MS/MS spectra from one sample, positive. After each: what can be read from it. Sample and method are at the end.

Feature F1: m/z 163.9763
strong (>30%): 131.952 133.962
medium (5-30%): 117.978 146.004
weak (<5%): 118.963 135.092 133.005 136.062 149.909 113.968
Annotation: Reads as inorganic or metal-containing ion. Eluted at 87 s.

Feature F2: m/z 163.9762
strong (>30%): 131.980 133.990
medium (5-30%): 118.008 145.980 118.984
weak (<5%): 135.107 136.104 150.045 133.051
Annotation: Reads as inorganic or metal-containing ion. A better scan would help confirm this. Eluted at 88 s.

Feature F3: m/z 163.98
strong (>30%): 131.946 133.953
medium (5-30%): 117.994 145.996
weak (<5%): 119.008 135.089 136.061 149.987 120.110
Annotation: Likely iron adduct ion: FeC6H6NO+. A better scan would help confirm this. Eluted at 89 s.

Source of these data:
Organism: Homo sapiens
MS platform: LTQ Orbitrap Velos (Thermo Scientific)
This injection: material: maternal plasma
Project: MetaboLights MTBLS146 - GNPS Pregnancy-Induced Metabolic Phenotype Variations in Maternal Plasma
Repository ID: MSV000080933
